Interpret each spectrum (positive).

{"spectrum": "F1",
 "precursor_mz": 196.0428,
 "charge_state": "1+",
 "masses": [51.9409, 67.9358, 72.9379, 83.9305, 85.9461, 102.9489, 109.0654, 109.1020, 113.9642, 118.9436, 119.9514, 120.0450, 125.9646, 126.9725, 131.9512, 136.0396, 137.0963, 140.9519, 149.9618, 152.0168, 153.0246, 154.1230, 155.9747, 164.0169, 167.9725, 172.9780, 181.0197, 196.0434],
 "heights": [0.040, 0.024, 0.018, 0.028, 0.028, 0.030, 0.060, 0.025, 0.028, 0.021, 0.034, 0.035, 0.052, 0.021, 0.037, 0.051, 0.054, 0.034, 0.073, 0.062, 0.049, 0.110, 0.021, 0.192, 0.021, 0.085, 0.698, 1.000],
 "assignment": ["", "", "", "", "", "", "C7H9O+ (loss of C2HNOS)", "", "C3NO2S+ (loss of C6H10)", "", "", "C7H6NO+ (loss of C2H4OS)", "C4NO2S+ (loss of C5H10)", "", "", "C7H6NO2+ (loss of C2H4S)", "", "", "", "C7H6NOS+ (loss of C2H4O)", "", "", "", "C8H6NOS+ (loss of CH4O)", "", "", "C8H7NO2S+•", "C9H10NO2S+ (precursor)"]}
ID: Ion C9H10NO2S+, likely [M+H]+ of C9H9NO2S; structure open. Retention 2.6 min.

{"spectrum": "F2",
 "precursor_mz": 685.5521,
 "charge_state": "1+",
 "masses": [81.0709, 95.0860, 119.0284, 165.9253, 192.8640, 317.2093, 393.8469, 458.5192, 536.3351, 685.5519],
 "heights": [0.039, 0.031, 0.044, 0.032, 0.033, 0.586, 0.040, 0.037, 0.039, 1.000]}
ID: Fragments with one fitting formula: 95.0860 C7H11+, 81.0709 C6H9+. No confident formula. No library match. Retention 4.9 min.

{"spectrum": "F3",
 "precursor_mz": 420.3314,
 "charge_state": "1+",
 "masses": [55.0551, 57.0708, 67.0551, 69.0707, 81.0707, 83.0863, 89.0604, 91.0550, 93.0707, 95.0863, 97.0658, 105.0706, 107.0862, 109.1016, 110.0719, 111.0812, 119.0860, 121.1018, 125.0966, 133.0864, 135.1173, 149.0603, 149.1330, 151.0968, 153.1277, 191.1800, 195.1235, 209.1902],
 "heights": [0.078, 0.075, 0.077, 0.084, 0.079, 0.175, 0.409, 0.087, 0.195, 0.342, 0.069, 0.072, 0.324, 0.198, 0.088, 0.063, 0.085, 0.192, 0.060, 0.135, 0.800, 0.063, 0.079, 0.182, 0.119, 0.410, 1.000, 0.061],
 "assignment": ["C4H7+", "C4H9+", "C5H7+", "C5H9+", "C6H9+", "C6H11+", "", "C7H7+", "C7H9+", "C7H11+", "C6H9O+", "C8H9+", "C8H11+", "C8H13+", "", "C7H11O+", "C9H11+", "C9H13+", "C8H13O+", "", "C10H15+", "C9H9O2+", "C11H17+", "C6H15O4+", "C10H17O+", "C14H23+", "C8H19O5+", ""]}
ID: Ion C22H46NO6+, likely [M+NH4]+ of C22H42O6; structure open. Retention 2.9 min.

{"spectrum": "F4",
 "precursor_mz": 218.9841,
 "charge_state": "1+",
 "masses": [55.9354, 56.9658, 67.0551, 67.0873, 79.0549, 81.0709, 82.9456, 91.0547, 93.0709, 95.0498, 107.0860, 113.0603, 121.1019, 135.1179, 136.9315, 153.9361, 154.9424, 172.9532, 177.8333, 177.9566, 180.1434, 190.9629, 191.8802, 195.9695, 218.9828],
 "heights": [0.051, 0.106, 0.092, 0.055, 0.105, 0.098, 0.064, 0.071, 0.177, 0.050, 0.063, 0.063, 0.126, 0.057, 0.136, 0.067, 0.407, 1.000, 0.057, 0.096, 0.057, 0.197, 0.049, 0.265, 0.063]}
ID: Reads as inorganic or metal-containing ion. Retention 5.9 min.

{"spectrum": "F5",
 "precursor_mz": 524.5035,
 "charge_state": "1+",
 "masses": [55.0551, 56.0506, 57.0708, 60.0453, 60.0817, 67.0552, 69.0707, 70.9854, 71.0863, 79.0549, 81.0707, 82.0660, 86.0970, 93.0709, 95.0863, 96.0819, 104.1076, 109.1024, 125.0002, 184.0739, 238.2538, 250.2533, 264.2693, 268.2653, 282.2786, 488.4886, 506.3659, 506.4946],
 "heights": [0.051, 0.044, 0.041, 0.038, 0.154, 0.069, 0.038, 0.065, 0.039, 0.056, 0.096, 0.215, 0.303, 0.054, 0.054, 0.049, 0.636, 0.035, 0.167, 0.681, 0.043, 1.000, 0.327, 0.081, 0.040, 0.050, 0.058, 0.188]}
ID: Losses from the precursor: H2O to 506.4946. Fragments with one fitting formula: 104.1076 C5H14NO+, 95.0863 C7H11+, 93.0709 C7H9+, 86.0970 C5H12N+, 82.0660 C5H8N+, 81.0707 C6H9+, 79.0549 C6H7+, 67.0552 C5H7+, 60.0817 C3H10N+, 55.0551 C4H7+. Often a marker: 104.1076 (choline); isomers are possible. No confident formula. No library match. Retention 4.0 min.

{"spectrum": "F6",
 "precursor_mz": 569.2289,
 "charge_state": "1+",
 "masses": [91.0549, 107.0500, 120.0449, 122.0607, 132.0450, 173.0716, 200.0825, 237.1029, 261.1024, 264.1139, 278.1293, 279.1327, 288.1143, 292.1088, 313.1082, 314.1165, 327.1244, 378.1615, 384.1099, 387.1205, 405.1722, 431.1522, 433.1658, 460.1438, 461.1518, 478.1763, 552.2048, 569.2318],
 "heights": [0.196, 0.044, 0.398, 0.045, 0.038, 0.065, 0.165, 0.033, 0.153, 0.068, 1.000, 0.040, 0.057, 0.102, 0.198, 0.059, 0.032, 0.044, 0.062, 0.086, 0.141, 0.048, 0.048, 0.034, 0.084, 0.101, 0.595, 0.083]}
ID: Losses from the precursor: NH3 to 552.2048. Fragments with one fitting formula: 91.0549 C7H7+. Often a marker: 91.0549 (benzyl or tropylium); isomers are possible. Ranked ion formulas (unconfirmed): C28H38N2NaO7S+ (score 0.43, explains 100%); C25H39N4O7P2+ (score 0.09, explains 100%). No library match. Retention 2.7 min.

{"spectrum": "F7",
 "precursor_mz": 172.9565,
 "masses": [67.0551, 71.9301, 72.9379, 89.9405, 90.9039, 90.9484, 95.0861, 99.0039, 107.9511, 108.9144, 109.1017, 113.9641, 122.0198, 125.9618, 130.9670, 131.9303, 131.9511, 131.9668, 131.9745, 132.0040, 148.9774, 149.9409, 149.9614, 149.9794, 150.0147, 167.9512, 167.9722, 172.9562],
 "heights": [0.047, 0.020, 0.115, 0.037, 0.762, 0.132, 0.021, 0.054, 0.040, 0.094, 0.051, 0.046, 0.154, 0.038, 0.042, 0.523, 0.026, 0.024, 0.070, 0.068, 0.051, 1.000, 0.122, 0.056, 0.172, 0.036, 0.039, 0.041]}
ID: Reads as inorganic or metal-containing ion. Retention 7.5 min.

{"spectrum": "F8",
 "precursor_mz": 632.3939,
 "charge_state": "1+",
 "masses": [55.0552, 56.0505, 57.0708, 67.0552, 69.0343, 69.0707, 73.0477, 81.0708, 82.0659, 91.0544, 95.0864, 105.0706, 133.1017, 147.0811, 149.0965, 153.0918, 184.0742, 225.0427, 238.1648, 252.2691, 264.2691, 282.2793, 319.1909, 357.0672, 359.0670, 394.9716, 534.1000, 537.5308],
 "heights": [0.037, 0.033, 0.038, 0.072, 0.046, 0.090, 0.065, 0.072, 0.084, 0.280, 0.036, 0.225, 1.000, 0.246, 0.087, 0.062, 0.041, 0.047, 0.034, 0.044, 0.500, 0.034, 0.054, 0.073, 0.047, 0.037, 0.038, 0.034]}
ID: Fragments with one fitting formula: 133.1017 C10H13+, 105.0706 C8H9+, 91.0544 C7H7+, 82.0659 C5H8N+, 81.0708 C6H9+, 69.0707 C5H9+, 67.0552 C5H7+. Often a marker: 91.0544 (benzyl or tropylium); isomers are possible. Ranked ion formulas (unconfirmed): C39H54NO6+ (score 0.46, explains 86%). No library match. Retention 3.7 min.

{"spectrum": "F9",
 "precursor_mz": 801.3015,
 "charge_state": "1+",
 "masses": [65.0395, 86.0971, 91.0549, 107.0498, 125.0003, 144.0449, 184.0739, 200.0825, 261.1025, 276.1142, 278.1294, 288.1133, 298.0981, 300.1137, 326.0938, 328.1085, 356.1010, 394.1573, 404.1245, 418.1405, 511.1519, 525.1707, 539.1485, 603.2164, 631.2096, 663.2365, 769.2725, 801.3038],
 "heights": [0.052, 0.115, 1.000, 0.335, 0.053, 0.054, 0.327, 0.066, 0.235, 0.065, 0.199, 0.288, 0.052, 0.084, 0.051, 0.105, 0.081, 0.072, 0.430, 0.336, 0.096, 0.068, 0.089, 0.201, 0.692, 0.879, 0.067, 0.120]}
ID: Fragments with one fitting formula: 107.0498 C7H7O+, 91.0549 C7H7+, 86.0971 C5H12N+, 65.0395 C5H5+. Often a marker: 91.0549 (benzyl or tropylium); isomers are possible. No confident formula. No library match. Retention 2.8 min.

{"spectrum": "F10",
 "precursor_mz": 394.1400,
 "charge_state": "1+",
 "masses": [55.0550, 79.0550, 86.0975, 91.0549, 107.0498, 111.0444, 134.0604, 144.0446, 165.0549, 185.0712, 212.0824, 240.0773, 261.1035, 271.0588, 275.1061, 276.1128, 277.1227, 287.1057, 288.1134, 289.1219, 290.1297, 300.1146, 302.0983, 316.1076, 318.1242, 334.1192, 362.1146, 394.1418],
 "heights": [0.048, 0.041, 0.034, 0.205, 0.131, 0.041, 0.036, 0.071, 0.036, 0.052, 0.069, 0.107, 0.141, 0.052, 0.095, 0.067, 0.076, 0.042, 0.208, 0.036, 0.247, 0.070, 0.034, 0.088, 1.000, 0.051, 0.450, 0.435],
 "assignment": ["C4H7+", "C6H7+", "", "C7H7+", "C7H7O+", "C6H7O2+", "", "C9H6NO+", "", "C11H9N2O+", "C12H10N3O+ (loss of C9H10O4)", "C13H10N3O2+ (loss of C8H10O3)", "C17H13N2O+ (loss of C4H7NO4)", "", "", "", "", "", "C15H16N2O4+•", "", "C18H16N3O+ (loss of C3H4O4)", "C19H14N3O+ (loss of C2H6O4)", "", "", "C19H16N3O2+ (loss of C2H4O3)", "C19H16N3O3+ (loss of C2H4O2)", "C20H16N3O4+ (loss of CH4O)", "C21H20N3O5+ (precursor)"]}
ID: Ion C21H20N3O5+, likely [M+H]+ of C21H19N3O5; structure open. Retention 2.5 min.

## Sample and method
Organism or sample type: Mus musculus
Acquired on: Q Exactive Plus
Method: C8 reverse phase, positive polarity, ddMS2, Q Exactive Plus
Latitude and longitude as deposited: 35.19 N, 97.44 W
Material: lung tissue
Extract: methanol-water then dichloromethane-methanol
Health: healthy
Treatment: uninfected control
Dataset: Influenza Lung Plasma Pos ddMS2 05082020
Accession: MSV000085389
